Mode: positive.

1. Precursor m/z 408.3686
strong (>30%): 195.123 [C8H19O5+] 133.086 89.060
medium (5-30%): 408.370 [precursor] 391.343 [C22H47O5+ (loss of NH3)] 363.272 177.112 151.097 [C6H15O4+] 126.092 107.070 [C4H11O3+] 85.101 [C6H13+]
weak (<5%): 172.134 152.107 127.087 111.117 97.101 95.086 83.086
[M+NH4]+ of C22H46O5; a weak lead is 2-[2-[2-(2-tetradecoxyethoxy)ethoxy]ethoxy]ethanol, CCCCCCCCCCCCCCOCCOCCOCCOCCO or something close to it. Class: Organooxygen compounds. Elutes at 11.5 min.
Ranked candidates for C22H46O5 [M+NH4]+: 2-[2-[2-(2-tetradecoxyethoxy)ethoxy]ethoxy]ethanol, CCCCCCCCCCCCCCOCCOCCOCCOCCO (0.67); none of these (0.33)

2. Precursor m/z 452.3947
strong (>30%): 239.149 [C10H23O6+] 133.086 89.060
medium (5-30%): 195.123 [C8H19O5+] 177.112 151.097 [C6H15O4+]
weak (<5%): 85.101
[M+NH4]+ of C24H50O6; probably CCCCCCCCCCCCCCOCCOCCOCCOCCOCCO or a near isomer. Elutes at 11.4 min.
Ranked candidates for C24H50O6 [M+NH4]+: CCCCCCCCCCCCCCOCCOCCOCCOCCOCCO (0.75); none of these (0.25)

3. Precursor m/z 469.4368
strong (>30%): 256.264 [C16H34NO+] 151.112 [C10H15O+] 133.101 [C10H13+] 123.117 [C9H15+] 107.085 [C8H11+] 93.070 [C7H9+]
medium (5-30%): 406.370 187.149 [C14H19+] 168.139 [C10H18NO+] 150.128 [C10H16N+] 142.123 [C8H16NO+] 126.102 125.096 [C8H13O+] 110.097 [C7H12N+] 109.101 [C8H13+] 95.086 [C7H11+] 91.054 [C7H7+] 89.060 81.070 [C6H9+]
weak (<5%): 435.162 361.296 261.994 261.926 188.152 183.776 145.101 [C11H13+] 124.112 [C8H14N+] 105.070 [C8H9+] 97.065 88.076 [C4H10NO+] 85.076 83.086
Tentatively the lipid Cer 28:2;O2 (C28H53NO3, [M+NH4]+). Elutes at 11.4 min.

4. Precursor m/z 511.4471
strong (>30%): 167.107 [C10H15O2+] 166.123 [C10H16NO+] 149.096 [C10H13O+] 121.101 [C9H13+] 85.065 [C5H9O+]
medium (5-30%): 448.379 [C28H50NO3+ (loss of C2H9NO)] 430.368 [C28H48NO2+ (loss of C2H11NO2)] 282.280 [C18H36NO+] 148.112 [C10H14N+] 139.112 [C9H15O+] 131.086 [C10H11+] 125.096 [C8H13O+] 109.065 [C7H9O+] 107.086 [C8H11+] 95.086 [C7H11+] 84.081 [C5H10N+]
weak (<5%): 265.253 247.243 186.149 185.117 [C10H17O3+] 123.080 [C8H11O+] 111.117 [C8H15+] 93.070 [C7H9+] 81.070 79.055
Best ion formula, uncertain: C30H59N2O4+. Elutes at 11.3 min.

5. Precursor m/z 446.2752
strong (>30%): 164.107 [C10H14NO+]
medium (5-30%): 373.256 223.065 201.113 [C10H17O4+] 199.133 [C11H19O3+] 182.118 [C10H16NO2+] 166.124 165.091 [C10H13O2+] 147.081 [C10H11O+] 146.097 123.081 [C8H11O+] 122.097 121.102 [C9H13+] 95.086 [C7H11+] 93.070 [C7H9+] 81.070 [C6H9+]
weak (<5%): 167.108 147.071 119.086 [C9H11+] 115.043 91.058
The ion is C22H40NO8+. A better scan would help confirm this. Elutes at 11.6 min.

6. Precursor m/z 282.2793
strong (>30%): 282.279 [precursor] 265.253 [C18H33O+ (loss of NH3)] 247.242 [C18H31+ (loss of H2O + NH3)] 135.117 [C10H15+] 97.101 [C7H13+] 95.086 [C7H11+] 83.086 [C6H11+] 81.070 [C6H9+]
medium (5-30%): 191.179 177.164 163.148 153.127 [C10H17O+] 151.148 [C11H19+] 149.133 [C11H17+] 142.123 [C8H16NO+] 139.112 [C9H15O+] 137.133 [C10H17+] 128.107 [C7H14NO+] 125.132 [C9H17+] 125.096 [C8H13O+] 123.117 [C9H15+] 121.101 [C9H13+] 114.091 [C6H12NO+] 111.117 [C8H15+] 111.080 [C7H11O+] 109.101 [C8H13+] 107.086 [C8H11+] 100.076 [C5H10NO+] 97.065 [C6H9O+] 93.070 [C7H9+] 86.060 [C4H8NO+] 85.101 [C6H13+] 79.054 [C6H7+]
weak (<5%): 240.269 [C16H34N+ (loss of C2H2O)] 165.164 [C12H21+] 156.138 [C9H18NO+]
Tentatively the lipid FA 18:1 amide (C18H35NO, [M+H]+). Elutes at 11.3 min.

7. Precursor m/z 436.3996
strong (>30%): 195.123 [C8H19O5+] 171.149 154.123 [C9H16NO+] 89.060
medium (5-30%): 436.402 [precursor] 363.274 250.180 201.111 177.112 172.153 155.126 147.066 [C6H11O4+] 137.096 [C9H13O+] 133.101 [C10H13+] 133.086 129.055 [C6H9O3+] 114.091 109.101 [C8H13+] 95.086 [C7H11+] 93.070 [C7H9+]
weak (<5%): 391.340 183.102 172.133 [C9H18NO2+] 151.112 [C10H15O+] 151.097 [C6H15O4+] 119.086 111.044 [C6H7O2+] 101.060
Best ion formula, uncertain: C24H54NO5+. Elutes at 11.4 min.

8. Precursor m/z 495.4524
strong (>30%): 282.279 [C18H36NO+] 151.112 [C10H15O+] 133.101 [C10H13+] 93.070 [C7H9+]
medium (5-30%): 432.383 [C28H50NO2+ (loss of C2H9NO)] 265.253 [C18H33O+] 247.242 [C18H31+] 168.138 [C10H18NO+] 150.128 [C10H16N+] 123.117 [C9H15+] 110.096 [C7H12N+] 107.086 [C8H11+] 105.070 [C8H9+] 91.054 [C7H7+] 81.070 [C6H9+]
weak (<5%): 196.169 169.122 109.101 97.101 95.086 83.086
Best ion formula, uncertain: C30H59N2O3+. This ion alone may not settle the call. Elutes at 11.5 min.

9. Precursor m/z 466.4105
strong (>30%): 255.232 [C16H31O2+] 239.149 [C10H23O6+] 133.086 89.060
medium (5-30%): 466.404
weak (<5%): 421.353 195.123 177.112 151.112 151.097 133.101 [C10H13+] 93.070 [C7H9+] 85.101 [C6H13+] 83.086
Likely formula C25H52O6 ([M+NH4]+, ion C25H56NO6+). Elutes at 11.2 min.
Ranked candidates for C25H52O6 [M+NH4]+: CCCCCCCCCCCCCCCOCCOCCOCCOCCOCCO (0.46); none of these (0.54)

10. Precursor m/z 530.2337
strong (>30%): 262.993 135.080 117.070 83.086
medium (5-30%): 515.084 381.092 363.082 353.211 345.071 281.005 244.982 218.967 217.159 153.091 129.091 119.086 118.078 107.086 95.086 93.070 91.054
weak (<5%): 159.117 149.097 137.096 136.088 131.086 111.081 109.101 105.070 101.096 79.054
Low-mass fragments fit 153.091 C9H13O2+, 135.080 C9H11O+, 129.091 C7H13O2+, 119.086 C9H11+, 117.070 C9H9+, 107.086 C8H11+, 95.086 C7H11+, 93.070 C7H9+, 91.054 C7H7+, 83.086 C6H11+. Elutes at 11.2 min.

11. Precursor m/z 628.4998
strong (>30%): 133.086 [C6H13O3+] 89.060 [C4H9O2+]
medium (5-30%): 415.254 [C18H39O10+] 177.112 [C8H17O4+] 87.044 [C4H7O2+]
weak (<5%): 221.139
[M+NH4]+ of C32H66O10; a weak lead is CCCCCCCCCCCCCCOCCOCCOCCOCCOCCOCCOCCOCCOCCO or something close to it. Elutes at 11.3 min.
Ranked candidates for C32H66O10 [M+NH4]+: CCCCCCCCCCCCCCOCCOCCOCCOCCOCCOCCOCCOCCOCCO (0.66); none of these (0.34)

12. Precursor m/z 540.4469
strong (>30%): 133.086 89.060
medium (5-30%): 523.421 [C28H59O8+ (loss of NH3)] 477.441 327.202 [C14H31O8+] 285.279 [C18H37O2+] 213.196 210.186 [C13H24NO+] 196.170 [C12H22NO+] 177.112 97.101 [C7H13+] 85.101 [C6H13+]
weak (<5%): 329.306 283.176 117.091 [C6H13O2+] 111.117 87.045 [C4H7O2+]
[M+NH4]+ of C28H58O8; a weak lead is CCCCCCCCCCCCCCOCCOCCOCCOCCOCCOCCOCCO or something close to it. Elutes at 11.4 min.
Ranked candidates for C28H58O8 [M+NH4]+: CCCCCCCCCCCCCCOCCOCCOCCOCCOCCOCCOCCO (0.57); none of these (0.43)

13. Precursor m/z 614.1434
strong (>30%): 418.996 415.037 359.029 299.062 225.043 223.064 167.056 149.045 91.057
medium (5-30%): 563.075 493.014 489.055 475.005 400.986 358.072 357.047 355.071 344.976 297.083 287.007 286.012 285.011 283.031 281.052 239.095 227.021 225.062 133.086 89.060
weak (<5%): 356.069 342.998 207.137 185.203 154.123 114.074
Reads as siloxane background ion. Elutes at 11.6 min.

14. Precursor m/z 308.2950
strong (>30%): 308.292 [precursor] 291.269 [C20H35O+ (loss of NH3)] 273.258 [C20H33+ (loss of H2O + NH3)] 133.101 [C10H13+] 123.117 [C9H15+] 109.101 [C8H13+] 97.101 [C7H13+] 95.086 [C7H11+] 83.086 [C6H11+] 81.070 [C6H9+]
medium (5-30%): 207.211 [C15H27+] 191.180 [C14H23+] 189.164 177.164 [C13H21+] 175.149 161.133 [C12H17+] 151.148 [C11H19+] 149.132 [C11H17+] 147.117 [C11H15+] 137.133 [C10H17+] 135.117 [C10H15+] 128.107 [C7H14NO+] 125.096 [C8H13O+] 121.101 [C9H13+] 119.086 [C9H11+] 114.091 [C6H12NO+] 111.117 [C8H15+] 111.080 [C7H11O+] 107.086 [C8H11+] 105.070 [C8H9+] 100.076 [C5H10NO+] 97.065 [C6H9O+] 93.070 [C7H9+] 91.054 [C7H7+] 86.060 [C4H8NO+] 79.055 [C6H7+]
Tentatively the lipid FA 20:2 amide (C20H37NO, [M+H]+). Elutes at 11.6 min.

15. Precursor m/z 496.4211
strong (>30%): 152.115 151.112 [C10H15O+] 134.105 133.102 [C10H13+] 133.086 93.070 [C7H9+] 89.060
medium (5-30%): 479.395 [C26H55O7+ (loss of NH3)] 433.387 283.283 283.175 [C12H27O7+] 282.280 177.113 169.142 168.138 [C10H18NO+] 150.127 [C10H16N+] 110.097 107.085 [C8H11+] 105.070 [C8H9+] 94.073 91.054 [C7H7+] 85.101 [C6H13+] 81.070 [C6H9+]
weak (<5%): 266.257 248.246 151.132 121.102 109.102 [C8H13+] 97.101 [C7H13+] 95.086 83.086 [C6H11+]
Likely formula C26H54O7 ([M+NH4]+, ion C26H58NO7+). Elutes at 11.5 min.
Ranked candidates for C26H54O7 [M+NH4]+: 3,6,9,12,15,18-Hexaoxadotriacontan-1-ol, CCCCCCCCCCCCCCOCCOCCOCCOCCOCCOCCO (0.34); none of these (0.66)

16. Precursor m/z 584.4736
strong (>30%): 371.228 [C16H35O9+] 133.086 [C6H13O3+] 89.060 [C4H9O2+]
medium (5-30%): 177.112 [C8H17O4+]
weak (<5%): 327.202 283.175 [C12H27O7+] 221.139 87.044 [C4H7O2+]
[M+NH4]+ of C30H62O9; a weak lead is CCCCCCCCCCCCCCOCCOCCOCCOCCOCCOCCOCCOCCO or something close to it. Elutes at 11.3 min.
Ranked candidates for C30H62O9 [M+NH4]+: CCCCCCCCCCCCCCOCCOCCOCCOCCOCCOCCOCCOCCO (0.60); none of these (0.40)

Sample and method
Source given for the study: environmental samples
Instrument: Q Exactive
Preparation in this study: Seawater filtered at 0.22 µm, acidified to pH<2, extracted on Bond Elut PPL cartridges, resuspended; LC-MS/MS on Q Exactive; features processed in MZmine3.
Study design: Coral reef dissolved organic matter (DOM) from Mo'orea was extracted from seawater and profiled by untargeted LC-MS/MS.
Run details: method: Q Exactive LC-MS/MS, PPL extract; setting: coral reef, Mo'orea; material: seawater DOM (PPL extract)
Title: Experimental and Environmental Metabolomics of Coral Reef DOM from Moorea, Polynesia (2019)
